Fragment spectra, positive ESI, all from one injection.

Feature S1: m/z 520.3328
50-100%: 184.0712 [C5H15NO4P+]. 15-50%: 104.1054 [C5H14NO+]. 4-15%: 86.0955 [C5H12N+] 124.9972 185.0732 502.3262 [C26H49NO6P+ (loss of H2O)]. 0-4%: 503.3376.
What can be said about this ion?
Tentatively the lipid LPC 18:2 (C26H50NO7P, [M+H]+). Retention time: 389 s.

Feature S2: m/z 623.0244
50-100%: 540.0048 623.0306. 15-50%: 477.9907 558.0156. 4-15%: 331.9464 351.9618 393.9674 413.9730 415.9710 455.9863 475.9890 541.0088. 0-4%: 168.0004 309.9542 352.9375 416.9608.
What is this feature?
Likely inorganic or metal-containing ion. Retention time: 414 s.

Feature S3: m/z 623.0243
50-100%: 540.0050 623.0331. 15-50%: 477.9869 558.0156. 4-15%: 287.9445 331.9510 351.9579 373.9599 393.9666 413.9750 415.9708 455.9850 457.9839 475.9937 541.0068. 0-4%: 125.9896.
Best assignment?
Likely inorganic or metal-containing ion. Retention time: 322 s.

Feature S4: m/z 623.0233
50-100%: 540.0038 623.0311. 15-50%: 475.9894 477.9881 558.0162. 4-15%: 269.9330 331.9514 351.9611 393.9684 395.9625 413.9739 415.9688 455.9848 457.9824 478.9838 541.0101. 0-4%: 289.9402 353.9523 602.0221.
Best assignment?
Likely inorganic or metal-containing ion. Retention time: 132 s.

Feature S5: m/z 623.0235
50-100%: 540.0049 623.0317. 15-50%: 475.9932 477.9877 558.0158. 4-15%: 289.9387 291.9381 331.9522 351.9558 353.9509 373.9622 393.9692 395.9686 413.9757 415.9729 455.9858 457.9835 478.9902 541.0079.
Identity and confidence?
Likely inorganic or metal-containing ion. Retention time: 70 s.

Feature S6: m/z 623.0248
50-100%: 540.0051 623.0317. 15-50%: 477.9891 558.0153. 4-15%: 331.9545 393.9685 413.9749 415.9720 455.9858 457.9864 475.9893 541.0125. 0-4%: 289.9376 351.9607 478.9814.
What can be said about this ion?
Likely inorganic or metal-containing ion. Retention time: 384 s.

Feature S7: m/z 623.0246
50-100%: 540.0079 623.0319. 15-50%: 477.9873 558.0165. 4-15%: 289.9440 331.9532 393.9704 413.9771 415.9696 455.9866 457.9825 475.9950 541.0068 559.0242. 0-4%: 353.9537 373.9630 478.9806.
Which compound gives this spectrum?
Likely inorganic or metal-containing ion. Retention time: 257 s.

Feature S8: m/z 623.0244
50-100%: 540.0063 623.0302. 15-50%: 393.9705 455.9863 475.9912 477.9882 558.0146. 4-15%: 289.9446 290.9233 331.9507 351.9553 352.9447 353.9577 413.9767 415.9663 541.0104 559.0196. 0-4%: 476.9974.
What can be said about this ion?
Likely inorganic or metal-containing ion. Retention time: 478 s.

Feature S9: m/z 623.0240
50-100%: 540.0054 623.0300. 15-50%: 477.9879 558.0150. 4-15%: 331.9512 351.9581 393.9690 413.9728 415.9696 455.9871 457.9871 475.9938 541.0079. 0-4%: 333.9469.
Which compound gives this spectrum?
Likely inorganic or metal-containing ion. Retention time: 195 s.

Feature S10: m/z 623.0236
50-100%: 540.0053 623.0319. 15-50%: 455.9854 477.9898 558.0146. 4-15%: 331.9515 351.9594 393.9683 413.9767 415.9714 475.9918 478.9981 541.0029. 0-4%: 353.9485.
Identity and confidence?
Likely inorganic or metal-containing ion. Retention time: 36 s.

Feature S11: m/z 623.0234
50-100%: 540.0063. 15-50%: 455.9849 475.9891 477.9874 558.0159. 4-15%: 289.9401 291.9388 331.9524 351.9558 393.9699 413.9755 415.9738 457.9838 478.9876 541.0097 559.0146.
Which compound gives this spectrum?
Likely inorganic or metal-containing ion. Retention time: 226 s.

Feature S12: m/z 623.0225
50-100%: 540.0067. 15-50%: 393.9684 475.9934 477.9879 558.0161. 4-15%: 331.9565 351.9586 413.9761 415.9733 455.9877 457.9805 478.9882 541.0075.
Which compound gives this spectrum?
Likely inorganic or metal-containing ion. Retention time: 99 s.

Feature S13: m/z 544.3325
50-100%: 184.0717 [C5H15NO4P+]. 15-50%: 104.1060 [C5H14NO+] 483.2451. 4-15%: 86.0952 [C5H12N+] 105.1082 124.9959 146.9807 185.0710 258.1094 484.2578.
Best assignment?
Probably LPC 20:4, C28H50NO7P, as [M+H]+. Retention time: 389 s.

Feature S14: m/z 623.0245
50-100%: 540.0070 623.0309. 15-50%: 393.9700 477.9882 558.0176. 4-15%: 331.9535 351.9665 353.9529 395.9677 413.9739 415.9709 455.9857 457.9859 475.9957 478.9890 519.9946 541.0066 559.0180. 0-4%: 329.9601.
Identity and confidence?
Likely inorganic or metal-containing ion. Retention time: 353 s.

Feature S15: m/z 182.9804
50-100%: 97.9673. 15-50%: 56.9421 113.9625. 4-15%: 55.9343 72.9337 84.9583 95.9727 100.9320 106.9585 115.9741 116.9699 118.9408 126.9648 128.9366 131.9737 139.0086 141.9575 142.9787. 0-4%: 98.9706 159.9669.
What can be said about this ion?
Likely inorganic or metal-containing ion. Retention time: 120 s.

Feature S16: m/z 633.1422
50-100%: 633.1490 [precursor]. 4-15%: 357.0672. 0-4%: 123.0407 [C5H8NaO2+] 184.8875 223.0624 [C11H11O5+] 225.0428 282.0444 285.0059 301.0561 355.0713 [C8H19O15+] 355.1512 359.0305.
Identity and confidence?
Ion formula probably C27H30NaO16+. Retention time: 566 s.

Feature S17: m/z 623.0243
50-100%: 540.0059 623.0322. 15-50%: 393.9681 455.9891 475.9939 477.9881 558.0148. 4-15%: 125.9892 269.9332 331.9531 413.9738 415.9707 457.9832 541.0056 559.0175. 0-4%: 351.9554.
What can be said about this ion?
Likely inorganic or metal-containing ion. Retention time: 163 s.

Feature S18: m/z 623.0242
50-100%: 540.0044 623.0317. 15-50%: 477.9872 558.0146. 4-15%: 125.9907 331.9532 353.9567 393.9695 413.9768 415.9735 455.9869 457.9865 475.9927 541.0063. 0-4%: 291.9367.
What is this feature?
Likely inorganic or metal-containing ion. Retention time: 541 s.

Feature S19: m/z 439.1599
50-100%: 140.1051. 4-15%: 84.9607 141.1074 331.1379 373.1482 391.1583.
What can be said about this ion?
Ion formula probably C25H24N2NaO4+. Another ion of the same compound would help confirm this. Retention time: 260 s.

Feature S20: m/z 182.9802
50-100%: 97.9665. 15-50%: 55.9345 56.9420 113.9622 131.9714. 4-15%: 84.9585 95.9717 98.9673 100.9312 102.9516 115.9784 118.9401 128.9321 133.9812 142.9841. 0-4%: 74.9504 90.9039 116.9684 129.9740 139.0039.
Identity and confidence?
Likely inorganic or metal-containing ion. Retention time: 87 s.

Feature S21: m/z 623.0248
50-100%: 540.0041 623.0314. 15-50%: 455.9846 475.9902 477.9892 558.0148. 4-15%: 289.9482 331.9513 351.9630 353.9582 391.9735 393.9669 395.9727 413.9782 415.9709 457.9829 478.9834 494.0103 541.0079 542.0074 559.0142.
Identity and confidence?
Likely inorganic or metal-containing ion. Retention time: 447 s.

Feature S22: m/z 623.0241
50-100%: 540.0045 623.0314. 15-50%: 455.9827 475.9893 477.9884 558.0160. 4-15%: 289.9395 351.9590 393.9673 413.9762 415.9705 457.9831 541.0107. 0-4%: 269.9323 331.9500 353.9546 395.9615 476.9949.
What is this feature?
Likely inorganic or metal-containing ion. Retention time: 290 s.

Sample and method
Species: Homo sapiens
Mass spectrometer: maXis
Run details: material: feces; clinical group: ulcerative colitis
Title: IBD 200 Human Fecal and Serum Samples 020520
Tags: human, fecal, IBD
Repository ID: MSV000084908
